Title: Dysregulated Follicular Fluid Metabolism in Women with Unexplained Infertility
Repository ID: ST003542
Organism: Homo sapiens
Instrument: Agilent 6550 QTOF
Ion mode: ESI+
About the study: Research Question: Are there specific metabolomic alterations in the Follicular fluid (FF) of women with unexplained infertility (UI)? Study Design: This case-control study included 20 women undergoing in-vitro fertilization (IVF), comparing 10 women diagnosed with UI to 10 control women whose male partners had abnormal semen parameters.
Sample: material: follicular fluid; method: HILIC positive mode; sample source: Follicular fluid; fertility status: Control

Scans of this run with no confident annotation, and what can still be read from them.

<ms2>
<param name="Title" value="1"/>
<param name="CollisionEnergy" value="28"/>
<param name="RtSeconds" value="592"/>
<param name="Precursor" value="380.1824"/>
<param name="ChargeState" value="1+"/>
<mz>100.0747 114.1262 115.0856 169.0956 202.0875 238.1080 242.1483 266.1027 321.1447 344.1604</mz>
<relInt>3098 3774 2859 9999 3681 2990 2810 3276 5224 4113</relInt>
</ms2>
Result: Neutral losses: 2 H2O to 344.1604. Tentative formulas, best first: C15H30N3O6S+, score 0.63. Top candidate: [M+H]+ of C15H29N3O6S. If C15H30N3O6S+: fragments: 344.1604 C15H26N3O4S+, 321.1447 C13H25N2O5S+, 266.1027 C10H20NO5S+, 238.1080 C9H20NO4S+, 202.0875 C9H16NO2S+, 169.0956 C8H13N2O2+, 115.0856 C5H11N2O+, 114.1262 C7H16N+, 100.0747 C5H10NO+.

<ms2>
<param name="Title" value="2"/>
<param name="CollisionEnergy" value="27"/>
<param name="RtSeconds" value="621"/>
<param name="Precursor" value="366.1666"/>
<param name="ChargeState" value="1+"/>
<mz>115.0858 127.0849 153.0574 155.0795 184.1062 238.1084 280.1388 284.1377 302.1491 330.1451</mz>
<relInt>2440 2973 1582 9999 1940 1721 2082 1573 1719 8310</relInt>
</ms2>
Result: Neutral losses: 2 H2O to 330.1451, CH2O2 + H2O to 302.1491. By mass alone: 155.0795 C7H11N2O2+, 127.0849 C6H11N2O+. Tentative formulas, best first: C14H28N3O6S+, score 0.24.

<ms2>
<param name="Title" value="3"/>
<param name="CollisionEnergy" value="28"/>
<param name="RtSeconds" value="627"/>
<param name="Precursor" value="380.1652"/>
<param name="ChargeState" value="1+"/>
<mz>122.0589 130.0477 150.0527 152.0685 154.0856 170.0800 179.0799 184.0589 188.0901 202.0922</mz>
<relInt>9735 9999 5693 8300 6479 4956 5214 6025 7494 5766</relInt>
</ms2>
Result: By mass alone: 152.0685 C8H10NO2+, 122.0589 C7H8NO+.

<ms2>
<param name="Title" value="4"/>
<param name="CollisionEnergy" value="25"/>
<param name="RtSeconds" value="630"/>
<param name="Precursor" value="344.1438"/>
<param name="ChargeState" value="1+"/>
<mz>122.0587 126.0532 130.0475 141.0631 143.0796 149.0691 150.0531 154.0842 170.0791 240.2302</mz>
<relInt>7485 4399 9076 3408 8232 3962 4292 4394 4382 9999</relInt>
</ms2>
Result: By mass alone: 170.0791 C8H12NO3+, 154.0842 C8H12NO2+, 143.0796 C6H11N2O2+, 126.0532 C6H8NO2+, 122.0587 C7H8NO+.

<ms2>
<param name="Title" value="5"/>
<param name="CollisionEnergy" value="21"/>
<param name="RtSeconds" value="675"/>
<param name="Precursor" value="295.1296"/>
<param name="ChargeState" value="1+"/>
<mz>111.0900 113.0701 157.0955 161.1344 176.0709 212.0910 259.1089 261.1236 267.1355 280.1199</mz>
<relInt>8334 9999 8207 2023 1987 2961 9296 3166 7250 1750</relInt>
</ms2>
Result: Neutral losses: 2 H2O to 259.1089. By mass alone: 157.0955 C7H13N2O2+, 113.0701 C5H9N2O+, 111.0900 C6H11N2+.

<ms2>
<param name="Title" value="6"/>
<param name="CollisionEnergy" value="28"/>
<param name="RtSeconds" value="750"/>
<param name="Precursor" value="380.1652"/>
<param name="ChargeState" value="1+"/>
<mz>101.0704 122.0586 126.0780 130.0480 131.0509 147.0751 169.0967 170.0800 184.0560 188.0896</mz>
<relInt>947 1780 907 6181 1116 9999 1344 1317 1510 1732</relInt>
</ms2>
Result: By mass alone: 147.0751 C5H11N2O3+, 130.0480 C5H8NO3+, 122.0586 C7H8NO+.

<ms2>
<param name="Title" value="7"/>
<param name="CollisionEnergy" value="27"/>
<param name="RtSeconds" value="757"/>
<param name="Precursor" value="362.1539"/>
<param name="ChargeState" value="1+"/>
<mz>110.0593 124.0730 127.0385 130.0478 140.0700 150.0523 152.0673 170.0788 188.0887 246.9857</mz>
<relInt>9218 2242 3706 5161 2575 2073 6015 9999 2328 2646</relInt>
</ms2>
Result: By mass alone: 170.0788 C8H12NO3+.

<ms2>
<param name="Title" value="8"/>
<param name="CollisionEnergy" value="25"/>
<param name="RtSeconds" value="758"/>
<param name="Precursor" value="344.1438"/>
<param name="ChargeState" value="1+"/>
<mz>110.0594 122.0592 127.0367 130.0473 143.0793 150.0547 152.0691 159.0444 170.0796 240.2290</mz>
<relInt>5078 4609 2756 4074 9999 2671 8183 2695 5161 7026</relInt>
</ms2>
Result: By mass alone: 170.0796 C8H12NO3+, 152.0691 C8H10NO2+.

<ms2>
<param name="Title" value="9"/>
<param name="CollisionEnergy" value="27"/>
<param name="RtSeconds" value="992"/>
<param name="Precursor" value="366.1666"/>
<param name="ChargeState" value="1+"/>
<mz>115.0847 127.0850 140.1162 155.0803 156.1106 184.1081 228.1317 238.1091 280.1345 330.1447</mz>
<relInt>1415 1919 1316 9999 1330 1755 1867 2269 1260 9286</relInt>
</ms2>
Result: Neutral losses: 2 H2O to 330.1447. By mass alone: 140.1162 C7H14N3+, 127.0850 C6H11N2O+.

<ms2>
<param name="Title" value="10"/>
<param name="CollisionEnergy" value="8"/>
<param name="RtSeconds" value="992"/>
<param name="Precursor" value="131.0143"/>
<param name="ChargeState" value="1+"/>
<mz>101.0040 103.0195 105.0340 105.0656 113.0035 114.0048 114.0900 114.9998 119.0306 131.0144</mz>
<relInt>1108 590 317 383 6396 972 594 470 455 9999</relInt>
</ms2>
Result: Neutral losses: H2O to 113.0035, CH2O to 101.0040.

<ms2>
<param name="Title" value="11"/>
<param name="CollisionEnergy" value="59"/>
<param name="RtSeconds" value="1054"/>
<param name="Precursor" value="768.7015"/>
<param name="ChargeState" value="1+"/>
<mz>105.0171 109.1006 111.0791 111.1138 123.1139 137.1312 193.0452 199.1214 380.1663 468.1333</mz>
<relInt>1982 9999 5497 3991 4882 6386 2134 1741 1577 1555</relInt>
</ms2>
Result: Ion formula probably C47H94NO6+.
Annotated peaks: 137.1312 C10H17+; 111.0791 C7H11O+; 109.1006 C8H13+; 105.0171 C3H5O4+

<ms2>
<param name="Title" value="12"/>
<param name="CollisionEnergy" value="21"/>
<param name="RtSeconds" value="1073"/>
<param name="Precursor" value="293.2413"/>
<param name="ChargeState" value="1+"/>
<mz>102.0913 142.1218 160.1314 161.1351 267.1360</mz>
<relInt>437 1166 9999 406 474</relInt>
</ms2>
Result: Tentatively Edetol, CC(O)CN(CCN(CC(C)O)CC(C)O)CC(C)O (C14H32N2O4, [M+H]+). The call may need more than this one scan. Confidence 0.65.
Annotated peaks: 160.1314 C8H18NO2+; 142.1218 C8H16NO+
Chance of each structure for C14H32N2O4 [M+H]+: Edetol, CC(O)CN(CCN(CC(C)O)CC(C)O)CC(C)O 0.65; none of these 0.35

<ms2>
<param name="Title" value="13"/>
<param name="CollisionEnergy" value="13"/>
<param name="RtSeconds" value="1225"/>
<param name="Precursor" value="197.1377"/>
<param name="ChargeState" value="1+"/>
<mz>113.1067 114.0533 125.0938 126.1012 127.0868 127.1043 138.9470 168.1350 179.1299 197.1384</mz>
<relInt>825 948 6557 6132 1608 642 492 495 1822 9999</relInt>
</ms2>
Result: By mass alone: 126.1012 C6H12N3+. Tentative formulas, best first: C9H17N4O+, score 0.27.

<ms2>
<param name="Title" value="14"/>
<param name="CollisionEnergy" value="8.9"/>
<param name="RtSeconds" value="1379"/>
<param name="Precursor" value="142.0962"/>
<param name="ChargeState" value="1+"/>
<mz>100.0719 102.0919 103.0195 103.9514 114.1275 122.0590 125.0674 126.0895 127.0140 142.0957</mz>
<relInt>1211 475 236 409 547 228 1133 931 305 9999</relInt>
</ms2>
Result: No annotation.
